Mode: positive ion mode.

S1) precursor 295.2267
277.216 100 C18H29O2+ (loss of H2O)
259.205 10
161.133 24 C12H17+
151.112 30 C10H15O+
149.133 12 C11H17+
147.117 17
135.117 14
133.101 20
125.096 11 C8H13O+
121.101 13
109.102 14 C8H13+
107.086 21 C8H11+
105.070 16 C8H9+
95.086 19 C7H11+
95.050 21 C6H7O+
93.070 27 C7H9+
81.070 24 C6H9+
79.055 14 C6H7+
ID: Likely formula C18H30O3 ([M+H]+, ion C18H31O3+). Class: Fatty Acyls. Estimated probability 0.97. It comes off at 6.5 min.

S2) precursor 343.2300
343.227 38 precursor
325.220 100 C19H33O2S+ (loss of H2O)
311.204 41
293.193 90 C18H29OS+ (loss of CH6O2)
227.111 34 C12H19O2S+
211.115 21 C12H19OS+
163.075 22 C10H11O2+
141.073 50 C8H13S+
135.117 33
129.073 22 C7H13S+
125.042 26 C7H9S+
123.117 20 C9H15+
109.102 23 C8H13+
107.086 29 C8H11+
97.102 24 C7H13+
95.086 26 C7H11+
93.070 32 C7H9+
81.071 28 C6H9+
ID: Best ion formula, uncertain: C19H35O3S+. Estimated probability 0.65. It comes off at 6.5 min.

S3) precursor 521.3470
521.348 100 precursor
503.334 18
485.326 8
297.167 43
279.157 7
247.168 8
203.143 7 C14H19O+
159.118 8 C12H15+
147.117 8
135.117 8
131.086 10 C10H11+
123.081 7 C8H11O+
105.070 8 C8H9+
99.081 8 C6H11O+
95.086 8 C7H11+
93.071 10 C7H9+
81.071 16 C6H9+
79.055 9 C6H7+
ID: Best ion formula, uncertain: C30H49O7+. Estimated probability 0.80. It comes off at 6.4 min.
Candidates for C30H48O7 [M+H]+, with the chance of each: Platicodigenin, CC1(C)CCC2(C(=O)O)C(O)CC3(C)C(=CCC4C5(C)CC(O)C(O)C(CO)(CO)C5CCC43C)C2C1: 0.11 | other: 0.89

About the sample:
Sample origin: Mus musculus
Mass spectrometer: Q Exactive
Preparation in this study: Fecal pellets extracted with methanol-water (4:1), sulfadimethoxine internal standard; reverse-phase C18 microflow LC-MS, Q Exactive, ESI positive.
Material: feces
Treatment: iron-supplemented diet (0.6% Fe)
Method: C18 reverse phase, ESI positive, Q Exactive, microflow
Extract: methanol-water (4:1)
Time: day 61
Health: healthy
Title: 09182020 Mouse diet study microflow
MassIVE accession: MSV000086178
